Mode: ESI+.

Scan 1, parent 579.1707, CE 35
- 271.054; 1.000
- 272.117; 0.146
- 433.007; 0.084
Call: Ion formula probably C27H31O14+. Estimated probability 0.68. tR 23.3 min.
Structure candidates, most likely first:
Rhoifolin, CC1OC(OC2C(Oc3cc(O)c4c(=O)cc(-c5ccc(O)cc5)oc4c3)OC(CO)C(O)C2O)C(O)C(O)C1O as [M+H]+, p=26%
pelargonidin-3-O-rutinoside, CC1OC(OCC2OC(Oc3cc4c(O)cc(O)cc4[o+]c3-c3ccc(O)cc3)C(O)C(O)C2O)C(O)C(O)C1O as [M]+, p=4%
not listed, p=70%

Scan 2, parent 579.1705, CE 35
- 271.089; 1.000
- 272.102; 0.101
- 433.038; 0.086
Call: Ion formula probably C27H31O14+. A better scan would help confirm this. Much of the strong signal is not assigned to this ion. tR 23.3 min.

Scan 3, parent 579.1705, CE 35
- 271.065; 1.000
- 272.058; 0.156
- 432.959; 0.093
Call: Ion formula probably C27H31O14+. Estimated probability 0.64. tR 23.3 min.
Peaks:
271.065 C8H15O10+

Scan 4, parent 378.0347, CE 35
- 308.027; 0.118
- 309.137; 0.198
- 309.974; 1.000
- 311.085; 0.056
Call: Likely inorganic or metal-containing ion. A better scan would help confirm this. Estimated probability 0.78. tR 23.3 min.

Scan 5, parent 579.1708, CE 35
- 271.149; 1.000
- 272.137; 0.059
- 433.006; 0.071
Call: Ion formula probably C27H31O14+. A better scan would help confirm this. Estimated probability 0.88. tR 23.4 min.
Structure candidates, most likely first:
Rhoifolin, CC1OC(OC2C(Oc3cc(O)c4c(=O)cc(-c5ccc(O)cc5)oc4c3)OC(CO)C(O)C2O)C(O)C(O)C1O as [M+H]+, p=21%
pelargonidin-3-O-rutinoside, CC1OC(OCC2OC(Oc3cc4c(O)cc(O)cc4[o+]c3-c3ccc(O)cc3)C(O)C(O)C2O)C(O)C(O)C1O as [M]+, p=4%
not listed, p=75%
Peaks:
271.149 C21H19+

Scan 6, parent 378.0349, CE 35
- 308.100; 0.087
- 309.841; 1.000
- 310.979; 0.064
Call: Likely inorganic or metal-containing ion. A better scan would help confirm this. Estimated probability 0.78. tR 23.4 min.

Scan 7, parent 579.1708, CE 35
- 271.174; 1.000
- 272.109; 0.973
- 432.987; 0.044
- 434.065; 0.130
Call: Ion formula probably C27H31O14+. A better scan would help confirm this. Estimated probability 0.88. tR 23.4 min.
Structure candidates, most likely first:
Rhoifolin, CC1OC(OC2C(Oc3cc(O)c4c(=O)cc(-c5ccc(O)cc5)oc4c3)OC(CO)C(O)C2O)C(O)C(O)C1O as [M+H]+, p=21%
pelargonidin-3-O-rutinoside, CC1OC(OCC2OC(Oc3cc4c(O)cc(O)cc4[o+]c3-c3ccc(O)cc3)C(O)C(O)C2O)C(O)C(O)C1O as [M]+, p=4%
not listed, p=75%

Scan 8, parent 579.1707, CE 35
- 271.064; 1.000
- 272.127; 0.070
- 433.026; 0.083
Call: Ion formula probably C27H31O14+. A better scan would help confirm this. Estimated probability 0.88. tR 23.4 min.
Structure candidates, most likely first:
Rhoifolin, CC1OC(OC2C(Oc3cc(O)c4c(=O)cc(-c5ccc(O)cc5)oc4c3)OC(CO)C(O)C2O)C(O)C(O)C1O as [M+H]+, p=21%
pelargonidin-3-O-rutinoside, CC1OC(OCC2OC(Oc3cc4c(O)cc(O)cc4[o+]c3-c3ccc(O)cc3)C(O)C(O)C2O)C(O)C(O)C1O as [M]+, p=4%
not listed, p=75%
Peaks:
271.064 C8H15O10+

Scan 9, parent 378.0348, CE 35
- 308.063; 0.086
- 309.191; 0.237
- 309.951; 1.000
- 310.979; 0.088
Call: Likely inorganic or metal-containing ion. A better scan would help confirm this. Estimated probability 0.78. tR 23.4 min.

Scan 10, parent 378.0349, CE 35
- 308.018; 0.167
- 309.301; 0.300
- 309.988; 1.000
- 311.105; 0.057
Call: Likely inorganic or metal-containing ion. A better scan would help confirm this. Estimated probability 0.78. tR 23.4 min.

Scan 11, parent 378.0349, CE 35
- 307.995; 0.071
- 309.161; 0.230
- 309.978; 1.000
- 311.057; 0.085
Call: Likely inorganic or metal-containing ion. A better scan would help confirm this. Estimated probability 0.78. tR 23.4 min.

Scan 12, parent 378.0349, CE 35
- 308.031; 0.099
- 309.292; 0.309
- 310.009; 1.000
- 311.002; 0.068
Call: Likely inorganic or metal-containing ion. A better scan would help confirm this. Estimated probability 0.78. tR 23.5 min.

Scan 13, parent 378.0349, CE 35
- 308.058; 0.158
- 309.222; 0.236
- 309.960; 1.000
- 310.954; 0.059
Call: Likely inorganic or metal-containing ion. A better scan would help confirm this. Estimated probability 0.78. tR 23.5 min.

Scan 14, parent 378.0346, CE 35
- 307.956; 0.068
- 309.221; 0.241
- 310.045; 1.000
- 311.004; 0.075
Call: Likely inorganic or metal-containing ion. A better scan would help confirm this. Estimated probability 0.78. tR 23.5 min.

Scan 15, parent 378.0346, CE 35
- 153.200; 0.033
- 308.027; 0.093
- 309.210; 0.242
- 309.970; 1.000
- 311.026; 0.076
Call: Likely inorganic or metal-containing ion. Estimated probability 0.80. tR 23.6 min.

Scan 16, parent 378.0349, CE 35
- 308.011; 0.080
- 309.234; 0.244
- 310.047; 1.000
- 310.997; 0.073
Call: Likely inorganic or metal-containing ion. A better scan would help confirm this. Estimated probability 0.78. tR 23.6 min.

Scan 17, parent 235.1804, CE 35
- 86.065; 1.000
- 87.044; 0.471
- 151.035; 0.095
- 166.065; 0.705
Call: Ion formula probably C14H23N2O+. Much of the strong signal is not assigned to this ion. tR 23.6 min.

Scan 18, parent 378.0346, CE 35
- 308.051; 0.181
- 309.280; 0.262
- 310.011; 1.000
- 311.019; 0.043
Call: Likely inorganic or metal-containing ion. A better scan would help confirm this. Estimated probability 0.78. tR 23.6 min.

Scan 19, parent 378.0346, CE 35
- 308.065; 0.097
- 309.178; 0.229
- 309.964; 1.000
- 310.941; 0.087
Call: Likely inorganic or metal-containing ion. A better scan would help confirm this. Estimated probability 0.78. tR 23.7 min.

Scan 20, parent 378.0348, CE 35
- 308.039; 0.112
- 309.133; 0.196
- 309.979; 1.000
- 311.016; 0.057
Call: Likely inorganic or metal-containing ion. A better scan would help confirm this. Estimated probability 0.78. tR 23.7 min.

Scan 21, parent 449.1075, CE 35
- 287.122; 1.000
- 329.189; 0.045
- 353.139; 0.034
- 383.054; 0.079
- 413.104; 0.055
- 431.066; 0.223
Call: Ion formula probably C21H21O11+. A better scan would help confirm this. Much of the strong signal is not assigned to this ion. tR 23.7 min.

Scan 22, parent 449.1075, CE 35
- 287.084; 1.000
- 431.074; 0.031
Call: Ion formula probably C21H21O11+. A better scan would help confirm this. Much of the strong signal is not assigned to this ion. tR 23.7 min.

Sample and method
Listed for the study as a whole: Jatropha curcas, blank sample
Acquired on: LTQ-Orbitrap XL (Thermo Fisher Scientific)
Run details: organism: Jatropha curcas; tissue: fruit; dev stage: stage 1 (female flower-buds)
Data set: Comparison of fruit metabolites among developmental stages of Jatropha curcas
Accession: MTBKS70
